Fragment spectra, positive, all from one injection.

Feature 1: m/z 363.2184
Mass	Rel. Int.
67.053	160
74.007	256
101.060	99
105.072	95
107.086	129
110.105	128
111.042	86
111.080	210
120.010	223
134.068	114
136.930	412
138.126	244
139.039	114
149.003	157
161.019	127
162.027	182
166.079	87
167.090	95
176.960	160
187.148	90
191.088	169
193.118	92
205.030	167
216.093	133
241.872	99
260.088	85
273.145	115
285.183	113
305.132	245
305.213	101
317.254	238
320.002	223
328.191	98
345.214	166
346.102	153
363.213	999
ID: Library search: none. Formula: undetermined. By mass alone: 107.086 C8H11+.

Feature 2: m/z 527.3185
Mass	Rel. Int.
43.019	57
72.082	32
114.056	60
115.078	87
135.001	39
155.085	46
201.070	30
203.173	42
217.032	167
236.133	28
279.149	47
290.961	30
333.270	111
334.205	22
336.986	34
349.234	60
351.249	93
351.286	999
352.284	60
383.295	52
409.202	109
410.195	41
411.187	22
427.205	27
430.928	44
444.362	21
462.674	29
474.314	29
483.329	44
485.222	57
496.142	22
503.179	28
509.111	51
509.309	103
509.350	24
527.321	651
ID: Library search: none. Formula: undetermined. Losses from the precursor: H2O to 509.309, C6H8O6 to 351.286. By mass alone: 43.019 C2H3O+.

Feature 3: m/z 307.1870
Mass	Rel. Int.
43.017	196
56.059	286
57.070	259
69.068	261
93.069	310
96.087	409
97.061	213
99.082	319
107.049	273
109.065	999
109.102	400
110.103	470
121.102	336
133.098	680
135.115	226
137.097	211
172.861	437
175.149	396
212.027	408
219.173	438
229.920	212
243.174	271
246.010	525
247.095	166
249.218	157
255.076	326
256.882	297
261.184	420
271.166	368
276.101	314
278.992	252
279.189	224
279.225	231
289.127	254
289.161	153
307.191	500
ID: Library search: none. Formula: undetermined. Losses from the precursor: 2 H2O to 271.166. By mass alone: 137.097 C9H13O+, 109.102 C8H13+, 109.065 C7H9O+, 57.070 C4H9+, 43.017 C2H3O+.

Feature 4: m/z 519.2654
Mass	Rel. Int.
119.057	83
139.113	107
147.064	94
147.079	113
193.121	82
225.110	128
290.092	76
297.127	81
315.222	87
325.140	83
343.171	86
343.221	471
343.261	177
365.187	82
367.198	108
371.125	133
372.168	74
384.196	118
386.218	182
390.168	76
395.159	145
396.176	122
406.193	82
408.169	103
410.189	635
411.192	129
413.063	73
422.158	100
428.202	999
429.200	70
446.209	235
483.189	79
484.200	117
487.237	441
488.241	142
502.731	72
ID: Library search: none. Formula: undetermined. Losses from the precursor: CH4O to 487.237, C3H9NO2 to 428.202.

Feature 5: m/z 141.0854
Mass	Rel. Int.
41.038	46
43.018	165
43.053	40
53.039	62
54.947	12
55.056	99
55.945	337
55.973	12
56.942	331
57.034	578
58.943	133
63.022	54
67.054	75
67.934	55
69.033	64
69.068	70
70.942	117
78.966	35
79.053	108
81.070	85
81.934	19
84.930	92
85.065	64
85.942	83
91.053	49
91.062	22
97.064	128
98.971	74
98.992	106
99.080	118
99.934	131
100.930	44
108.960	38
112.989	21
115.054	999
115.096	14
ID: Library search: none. Formula: undetermined.

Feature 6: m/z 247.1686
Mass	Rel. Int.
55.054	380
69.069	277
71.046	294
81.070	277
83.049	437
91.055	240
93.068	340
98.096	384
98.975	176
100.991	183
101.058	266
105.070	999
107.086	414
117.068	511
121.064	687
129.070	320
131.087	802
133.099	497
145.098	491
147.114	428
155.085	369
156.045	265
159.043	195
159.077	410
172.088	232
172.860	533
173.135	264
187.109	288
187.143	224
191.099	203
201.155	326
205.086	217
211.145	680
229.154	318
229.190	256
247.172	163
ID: Composition C16H23O2+; not identified further. Some main peaks are unassigned, so the spectrum may be mixed.

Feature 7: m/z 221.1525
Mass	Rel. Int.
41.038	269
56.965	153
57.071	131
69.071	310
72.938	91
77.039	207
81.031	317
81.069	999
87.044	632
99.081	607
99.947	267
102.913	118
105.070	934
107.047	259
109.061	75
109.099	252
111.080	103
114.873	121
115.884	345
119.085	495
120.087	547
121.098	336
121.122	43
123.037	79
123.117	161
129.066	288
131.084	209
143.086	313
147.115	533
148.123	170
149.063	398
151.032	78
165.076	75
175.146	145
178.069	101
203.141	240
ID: Best ion formula, uncertain: C14H21O2+.
Peak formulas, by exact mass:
- m/z 41.038 C3H5+
- m/z 57.071 C4H9+
- m/z 69.071 C5H9+
- m/z 77.039 C6H5+
- m/z 81.069 C6H9+
- m/z 87.044 C4H7O2+
- m/z 99.081 C6H11O+
- m/z 105.070 C8H9+
- m/z 111.080 C7H11O+
- m/z 119.085 C9H11+
- m/z 123.117 C9H15+ (C5H6O2 lost)
- m/z 143.086 C11H11+ (C3H10O2 lost)
- m/z 148.123 C11H16+•
- m/z 203.141 C14H19O+ (H2O lost)

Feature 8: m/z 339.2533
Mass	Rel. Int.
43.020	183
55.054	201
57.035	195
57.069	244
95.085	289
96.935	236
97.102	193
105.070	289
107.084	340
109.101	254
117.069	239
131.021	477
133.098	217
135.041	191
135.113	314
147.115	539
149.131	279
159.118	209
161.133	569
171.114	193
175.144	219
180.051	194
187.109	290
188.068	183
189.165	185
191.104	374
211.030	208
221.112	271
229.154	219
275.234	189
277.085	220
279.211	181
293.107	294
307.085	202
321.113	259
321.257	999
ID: Best ion formula, uncertain: C20H35O4+. Some main peaks are unassigned, so the spectrum may be mixed.

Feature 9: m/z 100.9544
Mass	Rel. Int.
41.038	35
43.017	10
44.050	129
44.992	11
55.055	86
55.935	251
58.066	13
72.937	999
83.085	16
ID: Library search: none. Formula: undetermined.

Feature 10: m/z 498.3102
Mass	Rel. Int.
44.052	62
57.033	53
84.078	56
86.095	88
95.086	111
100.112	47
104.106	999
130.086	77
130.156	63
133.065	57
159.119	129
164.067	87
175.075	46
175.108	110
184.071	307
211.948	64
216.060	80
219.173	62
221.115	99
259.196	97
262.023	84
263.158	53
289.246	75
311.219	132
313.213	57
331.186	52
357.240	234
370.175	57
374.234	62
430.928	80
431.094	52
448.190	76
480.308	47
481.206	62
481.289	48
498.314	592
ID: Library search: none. Formula: undetermined. By mass alone: 104.106 C5H14NO+, 95.086 C7H11+, 86.095 C5H12N+, 57.033 C3H5O+. Often a marker: 104.106 (choline); isomers are possible.

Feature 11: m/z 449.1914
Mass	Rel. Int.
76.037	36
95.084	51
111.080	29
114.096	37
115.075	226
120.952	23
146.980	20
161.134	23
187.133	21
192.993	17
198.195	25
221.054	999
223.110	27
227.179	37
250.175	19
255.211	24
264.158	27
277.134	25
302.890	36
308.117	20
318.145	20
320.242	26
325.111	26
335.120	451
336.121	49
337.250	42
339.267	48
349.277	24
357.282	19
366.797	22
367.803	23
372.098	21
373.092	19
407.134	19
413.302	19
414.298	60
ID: Best ion formula, uncertain: C18H35NaO9P+.
Peak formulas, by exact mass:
- m/z 115.075 C6H11O2+
- m/z 221.054 C6H15NaO5P+
- m/z 335.120 C12H25NaO7P+
Structure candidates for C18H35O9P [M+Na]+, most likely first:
- CCCCOCCOP(=O)(OCCOC(=O)CCC)OCCOC(=O)CCC (in silico) 13%
- CCCCOCCOP(=O)(OCCOC(=O)C(C)C)OCCOC(=O)C(C)C (in silico) 6%
- something else 81%

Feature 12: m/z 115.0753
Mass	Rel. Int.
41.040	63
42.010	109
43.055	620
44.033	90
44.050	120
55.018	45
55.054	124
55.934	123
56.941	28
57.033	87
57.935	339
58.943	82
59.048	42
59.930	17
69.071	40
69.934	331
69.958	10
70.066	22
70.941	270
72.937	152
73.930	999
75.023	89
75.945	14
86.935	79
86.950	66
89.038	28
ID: Composition C6H11O2+; not identified further. Some main peaks are unassigned, so the spectrum may be mixed.

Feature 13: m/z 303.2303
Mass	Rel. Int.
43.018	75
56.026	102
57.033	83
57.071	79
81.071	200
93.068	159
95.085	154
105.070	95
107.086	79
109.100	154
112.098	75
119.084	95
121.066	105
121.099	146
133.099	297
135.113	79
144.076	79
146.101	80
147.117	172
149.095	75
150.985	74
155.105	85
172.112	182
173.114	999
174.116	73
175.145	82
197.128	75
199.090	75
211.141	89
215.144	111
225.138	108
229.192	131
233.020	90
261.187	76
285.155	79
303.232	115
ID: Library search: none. Formula: undetermined. By mass alone: 147.117 C11H15+, 107.086 C8H11+, 105.070 C8H9+, 95.085 C7H11+, 81.071 C6H9+, 57.071 C4H9+, 57.033 C3H5O+, 43.018 C2H3O+.

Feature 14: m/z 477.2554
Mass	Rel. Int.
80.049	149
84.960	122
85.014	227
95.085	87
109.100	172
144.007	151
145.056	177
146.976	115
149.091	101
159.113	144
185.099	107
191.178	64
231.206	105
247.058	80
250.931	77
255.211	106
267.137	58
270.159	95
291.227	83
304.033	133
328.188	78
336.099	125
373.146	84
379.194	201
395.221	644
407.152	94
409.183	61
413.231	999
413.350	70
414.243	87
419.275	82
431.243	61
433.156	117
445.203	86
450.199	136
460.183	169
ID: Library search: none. Formula: undetermined. By mass alone: 149.091 C5H13N2O3+, 95.085 C7H11+, 80.049 C5H6N+.

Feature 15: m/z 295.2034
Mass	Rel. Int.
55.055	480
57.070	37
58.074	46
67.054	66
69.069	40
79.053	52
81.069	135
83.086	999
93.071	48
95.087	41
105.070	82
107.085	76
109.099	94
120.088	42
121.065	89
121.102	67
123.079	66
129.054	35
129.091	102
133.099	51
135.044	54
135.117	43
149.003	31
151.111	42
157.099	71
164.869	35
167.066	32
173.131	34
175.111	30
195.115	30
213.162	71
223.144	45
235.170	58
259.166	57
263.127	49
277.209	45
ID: Best ion formula, uncertain: C21H27O+. This spectrum alone may not be enough to confirm it.
Peak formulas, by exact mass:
- m/z 55.055 C4H7+
- m/z 67.054 C5H7+
- m/z 69.069 C5H9+
- m/z 79.053 C6H7+
- m/z 81.069 C6H9+
- m/z 83.086 C6H11+
- m/z 93.071 C7H9+
- m/z 105.070 C8H9+
- m/z 107.085 C8H11+
- m/z 121.065 C8H9O+
- m/z 121.102 C9H13+
- m/z 135.117 C10H15+
- m/z 151.111 C10H15O+
- m/z 213.162 C16H21+ (C5H6O lost)

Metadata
Organism or sample type: Homo sapiens
MS platform: 6545 Q-TOF LC/MS
Title: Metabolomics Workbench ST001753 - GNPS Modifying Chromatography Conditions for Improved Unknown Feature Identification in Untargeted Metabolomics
Keywords: GNPS
